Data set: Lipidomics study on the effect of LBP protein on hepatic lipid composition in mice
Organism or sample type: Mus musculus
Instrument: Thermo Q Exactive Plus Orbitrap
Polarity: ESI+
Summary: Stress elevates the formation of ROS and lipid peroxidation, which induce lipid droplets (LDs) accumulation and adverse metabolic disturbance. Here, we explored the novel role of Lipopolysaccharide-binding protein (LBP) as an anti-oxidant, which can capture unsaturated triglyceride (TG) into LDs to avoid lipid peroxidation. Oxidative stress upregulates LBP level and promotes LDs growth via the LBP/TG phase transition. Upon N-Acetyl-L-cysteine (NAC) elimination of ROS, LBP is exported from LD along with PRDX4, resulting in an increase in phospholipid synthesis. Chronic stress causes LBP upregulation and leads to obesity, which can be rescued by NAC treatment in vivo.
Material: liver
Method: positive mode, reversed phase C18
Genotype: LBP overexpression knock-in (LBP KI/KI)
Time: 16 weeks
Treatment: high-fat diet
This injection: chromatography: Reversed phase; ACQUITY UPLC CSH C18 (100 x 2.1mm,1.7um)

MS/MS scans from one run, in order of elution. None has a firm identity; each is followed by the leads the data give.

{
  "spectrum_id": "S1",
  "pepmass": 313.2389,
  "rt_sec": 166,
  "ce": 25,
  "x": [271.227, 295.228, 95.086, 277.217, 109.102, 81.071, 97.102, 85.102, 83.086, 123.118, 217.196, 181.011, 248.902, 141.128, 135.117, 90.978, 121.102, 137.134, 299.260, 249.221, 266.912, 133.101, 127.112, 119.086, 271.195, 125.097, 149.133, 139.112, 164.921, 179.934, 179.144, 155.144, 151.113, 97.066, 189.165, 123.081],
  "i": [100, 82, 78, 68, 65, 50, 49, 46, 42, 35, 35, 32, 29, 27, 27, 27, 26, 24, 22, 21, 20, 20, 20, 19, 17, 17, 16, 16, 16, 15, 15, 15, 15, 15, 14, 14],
  "assignment": ["", "C18H31O3+ loss of H2O", "C7H11+", "", "C8H13+", "C6H9+", "C7H13+", "C6H13+", "C6H11+", "C9H15+ loss of C9H18O4", "C16H25+ loss of C2H8O4", "", "", "C9H17O+ loss of C9H16O3", "C10H15+ loss of C8H18O4", "", "C9H13+ loss of C9H20O4", "C10H17+ loss of C8H16O4", "", "", "", "", "C8H15O+ loss of C10H18O3", "C9H11+ loss of C9H22O4", "", "C8H13O+ loss of C10H20O3", "", "C9H15O+ loss of C9H18O3", "", "", "C12H19O+ loss of C6H14O3", "C10H19O+ loss of C8H14O3", "C10H15O+ loss of C8H18O3", "C6H9O+", "", "C8H11O+ loss of C10H22O3"]
}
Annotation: The ion is C18H33O4+. Confidence 0.99. The spectrum may be mixed.

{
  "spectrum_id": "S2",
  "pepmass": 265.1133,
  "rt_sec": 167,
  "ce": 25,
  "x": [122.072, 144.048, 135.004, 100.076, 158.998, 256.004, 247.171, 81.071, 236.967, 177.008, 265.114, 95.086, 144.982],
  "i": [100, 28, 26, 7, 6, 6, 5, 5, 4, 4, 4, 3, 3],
  "assignment": ["C6H8N3+ loss of C6H9NOS", "C6H10NOS+ loss of C6H7N3", "", "C5H10NO+ loss of C7H7N3S", "", "", "", "C6H9+ loss of C6H8N4OS", "", "", "C12H17N4OS+ (precursor)", "", ""]
}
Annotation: Tentative composition C12H17N4OS+. Class: Diazines. Confidence 0.90. The spectrum may be mixed.

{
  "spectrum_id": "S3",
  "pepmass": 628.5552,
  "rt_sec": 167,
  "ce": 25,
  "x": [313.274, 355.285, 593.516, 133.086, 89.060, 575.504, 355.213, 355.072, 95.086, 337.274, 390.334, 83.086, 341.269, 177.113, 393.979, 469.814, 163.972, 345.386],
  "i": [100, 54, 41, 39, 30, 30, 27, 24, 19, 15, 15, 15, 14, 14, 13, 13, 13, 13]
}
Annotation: Tentative composition C37H74NO6+. This scan alone may not settle the call.

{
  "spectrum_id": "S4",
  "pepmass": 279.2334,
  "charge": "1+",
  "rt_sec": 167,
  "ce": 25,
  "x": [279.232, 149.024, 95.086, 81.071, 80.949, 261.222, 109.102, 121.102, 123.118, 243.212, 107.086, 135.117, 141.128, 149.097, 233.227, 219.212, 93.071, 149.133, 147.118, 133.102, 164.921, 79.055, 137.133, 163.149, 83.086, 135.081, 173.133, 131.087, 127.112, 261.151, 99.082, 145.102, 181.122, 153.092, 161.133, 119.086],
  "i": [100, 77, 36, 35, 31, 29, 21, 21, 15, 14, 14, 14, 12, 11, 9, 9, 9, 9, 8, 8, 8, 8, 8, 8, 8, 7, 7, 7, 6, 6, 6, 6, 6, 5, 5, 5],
  "assignment": ["C18H31O2+ (precursor)", "", "C7H11+ loss of C11H20O2", "C6H9+ loss of C12H22O2", "", "", "C8H13+ loss of C10H18O2", "C9H13+ loss of C9H18O2", "C9H15+ loss of C9H16O2", "C18H27+ loss of 2 H2O", "C8H11+ loss of C10H20O2", "C10H15+ loss of C8H16O2", "C9H17O+ loss of C9H14O", "C10H13O+ loss of C8H18O", "", "C16H27+ loss of C2H4O2", "C7H9+ loss of C11H22O2", "C11H17+ loss of C7H14O2", "C11H15+ loss of C7H16O2", "C10H13+ loss of C8H18O2", "", "C6H7+", "C10H17+ loss of C8H14O2", "C12H19+ loss of C6H12O2", "C6H11+ loss of C12H20O2", "C9H11O+ loss of C9H20O", "", "C10H11+ loss of C8H20O2", "C8H15O+ loss of C10H16O", "", "C6H11O+ loss of C12H20O", "C11H13+ loss of C7H18O2", "", "C9H13O2+ loss of C9H18", "C12H17+ loss of C6H14O2", ""]
}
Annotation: The ion is C18H31O2+. Class: Fatty Acyls. Confidence 1.00.

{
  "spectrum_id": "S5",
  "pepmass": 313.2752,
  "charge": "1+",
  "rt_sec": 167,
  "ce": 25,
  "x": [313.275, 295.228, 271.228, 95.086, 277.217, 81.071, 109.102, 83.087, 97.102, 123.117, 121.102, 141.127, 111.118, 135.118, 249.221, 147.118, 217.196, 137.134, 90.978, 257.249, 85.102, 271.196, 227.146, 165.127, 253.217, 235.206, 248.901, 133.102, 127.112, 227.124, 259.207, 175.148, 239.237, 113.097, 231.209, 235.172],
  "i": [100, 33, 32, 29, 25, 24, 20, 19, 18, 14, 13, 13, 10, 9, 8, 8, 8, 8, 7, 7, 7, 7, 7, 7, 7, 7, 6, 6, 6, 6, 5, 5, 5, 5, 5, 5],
  "assignment": ["C19H37O3+ (precursor)", "", "", "C7H11+", "", "C6H9+", "C8H13+", "C6H11+", "C7H13+", "C9H15+ loss of C10H22O3", "C9H13+ loss of C10H24O3", "", "C8H15+", "C10H15+ loss of C9H22O3", "", "C11H15+ loss of C8H22O3", "C16H25+ loss of C3H12O3", "C10H17+ loss of C9H20O3", "", "C16H33O2+ loss of C3H4O", "C6H13+", "", "", "", "", "", "", "C10H13+ loss of C9H24O3", "C8H15O+ loss of C11H22O2", "", "", "", "", "C7H13O+", "", ""]
}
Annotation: The ion is C19H37O3+. May be an in-source fragment. Confidence 0.99. The spectrum may be mixed.

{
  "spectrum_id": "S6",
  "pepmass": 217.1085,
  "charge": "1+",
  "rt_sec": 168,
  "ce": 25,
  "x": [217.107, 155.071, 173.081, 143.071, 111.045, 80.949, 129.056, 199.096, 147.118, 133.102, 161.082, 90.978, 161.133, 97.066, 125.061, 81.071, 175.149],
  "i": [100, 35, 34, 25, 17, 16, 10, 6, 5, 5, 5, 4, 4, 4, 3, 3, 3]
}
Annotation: Fragments with one fitting formula: 147.118 C11H15+, 129.056 C6H9O3+, 125.061 C7H9O2+, 111.045 C6H7O2+, 97.066 C6H9O+, 81.071 C6H9+. Formula: undetermined. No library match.

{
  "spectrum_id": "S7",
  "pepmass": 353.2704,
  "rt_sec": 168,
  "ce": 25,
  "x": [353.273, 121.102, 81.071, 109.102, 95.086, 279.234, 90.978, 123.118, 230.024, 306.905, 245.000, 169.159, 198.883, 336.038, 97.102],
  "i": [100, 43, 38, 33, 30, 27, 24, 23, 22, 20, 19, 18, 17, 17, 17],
  "assignment": ["C21H37O4+ (precursor)", "C9H13+", "C6H9+", "C8H13+", "C7H11+", "C18H31O2+ loss of C3H6O2", "", "C9H15+", "", "", "", "", "", "", "C7H13+"]
}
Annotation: A weak lead: MG 18:3, C21H36O4, [M+H]+. Confidence 0.67.

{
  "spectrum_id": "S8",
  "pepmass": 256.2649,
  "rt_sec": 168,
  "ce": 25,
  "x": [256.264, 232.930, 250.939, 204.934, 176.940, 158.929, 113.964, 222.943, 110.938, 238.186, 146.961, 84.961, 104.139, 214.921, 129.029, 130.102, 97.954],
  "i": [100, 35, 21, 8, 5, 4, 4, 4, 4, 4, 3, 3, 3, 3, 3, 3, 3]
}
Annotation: Likely inorganic or metal-containing ion. Confidence 0.80. The spectrum may be mixed.

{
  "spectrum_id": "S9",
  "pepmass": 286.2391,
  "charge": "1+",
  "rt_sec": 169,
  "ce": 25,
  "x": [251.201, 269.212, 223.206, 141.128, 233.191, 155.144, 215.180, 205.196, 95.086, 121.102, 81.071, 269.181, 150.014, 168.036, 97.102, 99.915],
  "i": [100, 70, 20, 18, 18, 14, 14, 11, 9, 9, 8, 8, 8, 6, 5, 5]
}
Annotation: Tentative composition C16H32NO3+. This scan alone may not settle the call.

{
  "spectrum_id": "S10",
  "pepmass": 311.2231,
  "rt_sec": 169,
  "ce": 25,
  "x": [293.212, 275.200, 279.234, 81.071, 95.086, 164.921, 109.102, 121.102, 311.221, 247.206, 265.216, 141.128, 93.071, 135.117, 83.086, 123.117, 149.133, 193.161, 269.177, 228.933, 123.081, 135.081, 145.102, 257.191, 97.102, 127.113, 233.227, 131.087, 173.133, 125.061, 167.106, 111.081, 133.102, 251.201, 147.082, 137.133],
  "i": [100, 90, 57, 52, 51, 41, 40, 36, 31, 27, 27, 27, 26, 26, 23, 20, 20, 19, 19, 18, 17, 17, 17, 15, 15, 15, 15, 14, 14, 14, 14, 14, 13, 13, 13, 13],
  "assignment": ["", "", "", "C6H9+", "C7H11+", "", "C8H13+", "C9H13+ loss of C9H18O4", "C18H31O4+ (precursor)", "", "", "C9H17O+ loss of C9H14O3", "C7H9+", "C10H15+ loss of C8H16O4", "C6H11+", "C9H15+ loss of C9H16O4", "C11H17+ loss of C7H14O4", "C13H21O+ loss of C5H10O3", "C15H25O4+ loss of C3H6", "", "C8H11O+ loss of C10H20O3", "C9H11O+ loss of C9H20O3", "C11H13+ loss of C7H18O4", "", "C7H13+", "C8H15O+ loss of C10H16O3", "", "C10H11+ loss of C8H20O4", "", "C7H9O2+ loss of C11H22O2", "", "C7H11O+", "C10H13+ loss of C8H18O4", "", "C10H11O+ loss of C8H20O3", "C10H17+ loss of C8H14O4"]
}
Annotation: The ion is C18H31O4+. Confidence 1.00. The spectrum may be mixed.

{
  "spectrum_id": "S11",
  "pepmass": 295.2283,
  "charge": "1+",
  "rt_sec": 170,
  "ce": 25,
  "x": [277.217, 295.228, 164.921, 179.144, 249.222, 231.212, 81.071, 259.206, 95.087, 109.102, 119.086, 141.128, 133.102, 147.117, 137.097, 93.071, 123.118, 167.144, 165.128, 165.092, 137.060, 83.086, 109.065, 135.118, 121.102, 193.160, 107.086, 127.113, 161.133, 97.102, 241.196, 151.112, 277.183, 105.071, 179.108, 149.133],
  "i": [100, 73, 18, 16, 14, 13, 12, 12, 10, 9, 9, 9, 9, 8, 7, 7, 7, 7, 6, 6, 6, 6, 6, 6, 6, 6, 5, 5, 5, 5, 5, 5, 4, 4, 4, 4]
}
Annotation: The ion is C18H31O3+.

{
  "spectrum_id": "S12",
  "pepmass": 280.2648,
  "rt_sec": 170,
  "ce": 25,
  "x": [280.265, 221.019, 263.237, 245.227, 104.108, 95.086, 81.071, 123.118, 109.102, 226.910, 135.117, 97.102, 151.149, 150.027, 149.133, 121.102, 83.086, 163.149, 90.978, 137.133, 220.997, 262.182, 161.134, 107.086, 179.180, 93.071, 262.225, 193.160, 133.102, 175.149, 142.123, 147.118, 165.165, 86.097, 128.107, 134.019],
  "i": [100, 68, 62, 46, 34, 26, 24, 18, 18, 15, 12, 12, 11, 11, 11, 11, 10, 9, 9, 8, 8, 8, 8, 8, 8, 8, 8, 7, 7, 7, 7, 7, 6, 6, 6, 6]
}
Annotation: Tentative composition C18H34NO+.

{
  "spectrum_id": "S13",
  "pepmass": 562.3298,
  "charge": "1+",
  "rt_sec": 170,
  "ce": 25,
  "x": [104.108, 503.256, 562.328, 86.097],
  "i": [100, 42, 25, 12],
  "assignment": ["C5H14NO+", "C23H45KO7P+ loss of C3H9N", "C26H54KNO7P+ (precursor)", "C5H12N+"]
}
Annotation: A weak lead: LPC 18:0, C26H54NO7P, [M+K]+. Confidence 0.56.

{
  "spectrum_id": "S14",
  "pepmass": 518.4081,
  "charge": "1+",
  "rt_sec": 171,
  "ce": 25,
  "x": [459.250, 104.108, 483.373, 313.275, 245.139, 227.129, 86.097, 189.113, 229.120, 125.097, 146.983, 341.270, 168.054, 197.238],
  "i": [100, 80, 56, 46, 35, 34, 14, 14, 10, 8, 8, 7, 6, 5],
  "assignment": ["", "", "C28H51O6+ loss of H2O + NH3", "", "", "C12H19O4+", "", "C9H17O4+", "", "C8H13O+", "", "", "", ""]
}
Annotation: Tentative composition C28H56NO7+. Confidence 0.65.

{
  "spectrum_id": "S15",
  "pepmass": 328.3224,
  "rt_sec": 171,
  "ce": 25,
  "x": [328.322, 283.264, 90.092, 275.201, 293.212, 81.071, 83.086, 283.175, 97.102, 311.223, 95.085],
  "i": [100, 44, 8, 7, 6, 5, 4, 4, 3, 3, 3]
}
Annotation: Tentative composition C20H42NO2+. The call may need more than this one scan.

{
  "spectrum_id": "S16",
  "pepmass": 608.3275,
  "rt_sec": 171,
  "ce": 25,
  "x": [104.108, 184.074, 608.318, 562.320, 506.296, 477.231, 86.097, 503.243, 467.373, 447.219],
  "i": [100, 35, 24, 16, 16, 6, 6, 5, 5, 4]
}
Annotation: Fragments with one fitting formula: 104.108 C5H14NO+, 86.097 C5H12N+. Possible markers: 104.108 (choline). Formula: undetermined. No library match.
